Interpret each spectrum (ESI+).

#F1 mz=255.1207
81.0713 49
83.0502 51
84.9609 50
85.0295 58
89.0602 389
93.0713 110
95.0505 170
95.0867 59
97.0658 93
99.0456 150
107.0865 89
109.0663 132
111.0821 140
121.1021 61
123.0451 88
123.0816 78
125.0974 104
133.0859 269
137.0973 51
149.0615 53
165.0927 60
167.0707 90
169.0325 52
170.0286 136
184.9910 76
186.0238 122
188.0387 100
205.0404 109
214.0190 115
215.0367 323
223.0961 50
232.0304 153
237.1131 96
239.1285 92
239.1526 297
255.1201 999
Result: Best ion formula, uncertain: C11H20NaO5+. This ion alone may not settle the call. Retention 1.0 min.

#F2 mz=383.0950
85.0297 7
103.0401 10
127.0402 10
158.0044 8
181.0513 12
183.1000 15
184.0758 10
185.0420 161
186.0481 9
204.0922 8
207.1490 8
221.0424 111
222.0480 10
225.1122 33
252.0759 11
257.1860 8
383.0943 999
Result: Likely Benzoic acid + 1O, 2MeO, O-Hex, COc1cc(C(=O)OC2OC(CO)C(O)C(O)C2O)cc(OC)c1O or a close isomer (C15H20O10, [M+Na]+). Class: Tannins. Confidence 0.80. Retention 1.0 min.
Peak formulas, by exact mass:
183.1000: C8H16NaO3+
185.0420: C6H10NaO5+
221.0424: C9H10NaO5+
225.1122: C12H17O4+
383.0943: precursor
Ranked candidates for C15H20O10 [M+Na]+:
Benzoic acid + 1O, 2MeO, O-Hex, COc1cc(C(=O)OC2OC(CO)C(O)C(O)C2O)cc(OC)c1O: 13%
Glucosyringic acid, COc1cc(C(=O)O)cc(OC)c1OC1OC(CO)C(O)C(O)C1O: 4%
not listed: 83%

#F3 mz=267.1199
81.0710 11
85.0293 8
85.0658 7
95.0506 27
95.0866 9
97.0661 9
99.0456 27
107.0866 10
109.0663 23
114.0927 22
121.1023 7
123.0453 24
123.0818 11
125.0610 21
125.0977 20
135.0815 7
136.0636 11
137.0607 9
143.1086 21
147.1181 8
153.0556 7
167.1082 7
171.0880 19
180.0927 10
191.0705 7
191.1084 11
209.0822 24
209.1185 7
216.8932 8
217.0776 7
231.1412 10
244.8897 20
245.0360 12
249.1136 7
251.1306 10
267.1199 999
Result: Best ion formula, uncertain: C12H20NaO5+. A better scan would help confirm this. Retention 1.0 min.

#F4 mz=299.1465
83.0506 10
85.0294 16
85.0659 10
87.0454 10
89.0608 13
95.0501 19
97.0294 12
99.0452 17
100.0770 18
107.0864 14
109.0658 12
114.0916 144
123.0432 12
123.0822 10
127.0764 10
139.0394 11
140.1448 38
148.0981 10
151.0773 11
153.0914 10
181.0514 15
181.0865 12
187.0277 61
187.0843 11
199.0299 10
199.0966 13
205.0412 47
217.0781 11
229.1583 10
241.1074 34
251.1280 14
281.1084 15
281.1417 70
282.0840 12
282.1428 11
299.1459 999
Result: Best ion formula, uncertain: C13H24NaO6+. A better scan would help confirm this. Retention 1.1 min.

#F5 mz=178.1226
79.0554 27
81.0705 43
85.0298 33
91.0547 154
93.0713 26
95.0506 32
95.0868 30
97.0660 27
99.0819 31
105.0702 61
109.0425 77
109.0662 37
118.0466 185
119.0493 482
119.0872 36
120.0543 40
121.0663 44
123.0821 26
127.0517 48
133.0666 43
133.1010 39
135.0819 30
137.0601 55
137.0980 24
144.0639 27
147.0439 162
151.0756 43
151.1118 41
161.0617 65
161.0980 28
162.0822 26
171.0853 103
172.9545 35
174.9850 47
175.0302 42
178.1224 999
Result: Best ion formula, uncertain: C11H16NO+. Confidence 0.88. Retention 1.1 min.
Peak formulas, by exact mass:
81.0705: C6H9+
91.0547: C7H7+
105.0702: C8H9+
119.0493: C8H7O+
151.1118: C10H15O+
178.1224: precursor

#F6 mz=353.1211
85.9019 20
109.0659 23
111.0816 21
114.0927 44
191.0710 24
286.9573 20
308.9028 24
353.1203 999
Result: Best ion formula, uncertain: C15H22NaO8+. A better scan would help confirm this. Retention 1.1 min.

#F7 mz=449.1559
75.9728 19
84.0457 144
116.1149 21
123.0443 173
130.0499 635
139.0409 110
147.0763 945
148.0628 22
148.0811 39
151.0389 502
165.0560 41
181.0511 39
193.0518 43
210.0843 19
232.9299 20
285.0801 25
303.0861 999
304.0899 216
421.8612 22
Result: Ion C21H25N2O9+, likely [M+H]+ of C21H24N2O9; structure open. Confidence 0.88. Retention 1.1 min.
Peak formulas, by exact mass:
123.0443: C7H7O2+
130.0499: C5H8NO3+
147.0763: C5H11N2O3+
151.0389: C8H7O3+
303.0861: C16H15O6+
Ranked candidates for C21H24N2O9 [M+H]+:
NC(=O)CCC(NCc1c(O)cc(O)c2c1OC(c1ccc(O)c(O)c1)C(O)C2)C(=O)O (in silico): 15%
not listed: 85%

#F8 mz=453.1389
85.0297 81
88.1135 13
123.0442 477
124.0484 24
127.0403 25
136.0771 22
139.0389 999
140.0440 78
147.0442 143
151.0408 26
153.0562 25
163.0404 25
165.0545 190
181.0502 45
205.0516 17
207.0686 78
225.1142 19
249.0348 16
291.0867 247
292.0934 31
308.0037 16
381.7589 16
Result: [M+H]+ of C21H24O11; a weak lead is Catechin 7-O-glucopyranoside, OCC1OC(Oc2cc(O)c3c(c2)OC(c2ccc(O)c(O)c2)C(O)C3)C(O)C(O)C1O or something close to it. Class: Flavonoids. Confidence 0.50. Retention 1.1 min.
Peak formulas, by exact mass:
123.0442: C7H7O2+
139.0389: C7H7O3+
147.0442: C9H7O2+
165.0545: C9H9O3+
181.0502: C9H9O4+
291.0867: C15H15O6+
Ranked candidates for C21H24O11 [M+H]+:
Catechin 7-O-glucopyranoside, OCC1OC(Oc2cc(O)c3c(c2)OC(c2ccc(O)c(O)c2)C(O)C3)C(O)C(O)C1O: 50%
Catechin-5-O-glucoside, OCC1OC(Oc2cc(O)cc3c2CC(O)C(c2ccc(O)c(O)c2)O3)C(O)C(O)C1O: 17%
Catechin 4'-O-glucopyranoside, OCC1OC(Oc2ccc(C3Oc4cc(O)cc(O)c4CC3O)cc2O)C(O)C(O)C1O: 7%
Catechin 3'-glucoside, OCC1OC(Oc2cc(C3Oc4cc(O)cc(O)c4CC3O)ccc2O)C(O)C(O)C1O: 5%
not listed: 21%

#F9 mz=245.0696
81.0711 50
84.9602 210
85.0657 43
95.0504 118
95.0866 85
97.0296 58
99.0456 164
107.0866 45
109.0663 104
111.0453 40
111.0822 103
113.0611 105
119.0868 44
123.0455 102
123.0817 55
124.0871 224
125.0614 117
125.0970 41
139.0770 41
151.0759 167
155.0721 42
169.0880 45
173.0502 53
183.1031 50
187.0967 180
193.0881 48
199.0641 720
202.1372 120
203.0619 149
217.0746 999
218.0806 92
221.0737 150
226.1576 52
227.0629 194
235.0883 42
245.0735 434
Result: Likely metal adduct ion. A better scan would help confirm this. Confidence 0.83. Retention 1.1 min.

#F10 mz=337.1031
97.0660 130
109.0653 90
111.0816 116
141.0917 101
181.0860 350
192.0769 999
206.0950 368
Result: By mass alone: 141.0917 C8H13O2+, 109.0653 C7H9O+. Retention 1.1 min.

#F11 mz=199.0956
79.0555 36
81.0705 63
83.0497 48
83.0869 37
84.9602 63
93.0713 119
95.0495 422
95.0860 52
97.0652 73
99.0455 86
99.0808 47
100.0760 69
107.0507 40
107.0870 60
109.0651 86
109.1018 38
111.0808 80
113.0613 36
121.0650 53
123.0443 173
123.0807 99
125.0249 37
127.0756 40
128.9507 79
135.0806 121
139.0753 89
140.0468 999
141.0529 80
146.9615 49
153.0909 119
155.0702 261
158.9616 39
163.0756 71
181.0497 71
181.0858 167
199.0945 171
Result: Ion C10H15O4+, likely [M+H]+ of C10H14O4; structure open. A better scan would help confirm this. Confidence 0.79. Retention 1.1 min.
Peak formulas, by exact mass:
81.0705: C6H9+
83.0497: C5H7O+
95.0495: C6H7O+
95.0860: C7H11+
97.0652: C6H9O+
99.0808: C6H11O+
109.0651: C7H9O+
111.0808: C7H11O+
121.0650: C8H9O+
123.0443: C7H7O2+
127.0756: C7H11O2+
139.0753: C8H11O2+
140.0468: C7H8O3+•
153.0909: C9H13O2+
155.0702: C8H11O3+
163.0756: C10H11O2+
181.0858: C10H13O3+
199.0945: precursor

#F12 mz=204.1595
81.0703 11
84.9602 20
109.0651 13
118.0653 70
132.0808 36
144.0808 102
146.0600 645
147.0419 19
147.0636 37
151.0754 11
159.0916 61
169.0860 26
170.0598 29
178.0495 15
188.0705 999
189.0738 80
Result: Best ion formula, uncertain: C10H22NO3+. A better scan would help confirm this. Much of the strong signal is not assigned to this ion. Retention 1.2 min.

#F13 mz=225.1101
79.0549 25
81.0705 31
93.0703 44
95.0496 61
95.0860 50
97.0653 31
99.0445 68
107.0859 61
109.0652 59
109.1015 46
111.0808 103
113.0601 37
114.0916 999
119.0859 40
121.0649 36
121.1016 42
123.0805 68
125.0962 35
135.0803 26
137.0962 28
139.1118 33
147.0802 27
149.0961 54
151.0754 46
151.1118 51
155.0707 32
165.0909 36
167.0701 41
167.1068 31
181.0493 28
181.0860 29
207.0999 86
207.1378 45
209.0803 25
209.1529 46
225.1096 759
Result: Best ion formula, uncertain: C10H18NaO4+. Much of the strong signal is not assigned to this ion. Retention 1.2 min.

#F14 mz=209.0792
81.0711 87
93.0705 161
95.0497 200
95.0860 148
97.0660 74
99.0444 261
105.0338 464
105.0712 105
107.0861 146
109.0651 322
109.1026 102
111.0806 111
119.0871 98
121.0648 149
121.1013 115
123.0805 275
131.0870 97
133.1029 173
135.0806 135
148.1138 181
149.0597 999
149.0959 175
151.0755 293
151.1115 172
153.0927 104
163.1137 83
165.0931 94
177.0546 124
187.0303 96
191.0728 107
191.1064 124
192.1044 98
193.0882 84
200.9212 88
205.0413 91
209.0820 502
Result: By mass alone: 121.0648 C8H9O+, 111.0806 C7H11O+, 109.0651 C7H9O+, 107.0861 C8H11+, 99.0444 C5H7O2+, 95.0860 C7H11+, 95.0497 C6H7O+, 93.0705 C7H9+. Retention 1.2 min.

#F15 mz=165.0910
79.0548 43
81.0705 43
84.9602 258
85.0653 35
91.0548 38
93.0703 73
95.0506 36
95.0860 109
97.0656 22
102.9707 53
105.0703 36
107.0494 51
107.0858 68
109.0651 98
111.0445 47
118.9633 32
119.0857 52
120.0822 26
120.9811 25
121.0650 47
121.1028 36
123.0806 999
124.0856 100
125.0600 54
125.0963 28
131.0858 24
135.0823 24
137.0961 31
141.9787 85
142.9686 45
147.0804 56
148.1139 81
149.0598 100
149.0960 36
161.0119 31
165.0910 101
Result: Ion C10H13O2+, likely [M+H]+ of C10H12O2; structure open. Confidence 0.83. Retention 1.2 min.
Peak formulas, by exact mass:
79.0548: C6H7+
81.0705: C6H9+
93.0703: C7H9+
95.0860: C7H11+
107.0494: C7H7O+
107.0858: C8H11+
109.0651: C7H9O+
111.0445: C6H7O2+
119.0857: C9H11+
121.0650: C8H9O+
125.0600: C7H9O2+
147.0804: C10H11O+
149.0598: C9H9O2+
165.0910: precursor

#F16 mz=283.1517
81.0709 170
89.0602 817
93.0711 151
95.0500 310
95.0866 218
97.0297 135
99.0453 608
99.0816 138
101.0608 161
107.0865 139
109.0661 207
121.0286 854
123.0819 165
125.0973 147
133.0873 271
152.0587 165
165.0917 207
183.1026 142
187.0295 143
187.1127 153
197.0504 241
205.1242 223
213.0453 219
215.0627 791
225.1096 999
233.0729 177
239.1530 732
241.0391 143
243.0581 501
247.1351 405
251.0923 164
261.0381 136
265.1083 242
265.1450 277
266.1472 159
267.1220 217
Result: By mass alone: 89.0602 C4H9O2+. Commonly read as 89.0602 (polyethylene glycol unit), though other structures fit. Retention 1.2 min.

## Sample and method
Listed for the study as a whole: Homo sapiens, environmental samples
Instrument: Orbitrap (Q-Exactive)
Study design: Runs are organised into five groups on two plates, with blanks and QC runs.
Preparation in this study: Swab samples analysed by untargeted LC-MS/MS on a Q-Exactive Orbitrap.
Sample: material: swab
MassIVE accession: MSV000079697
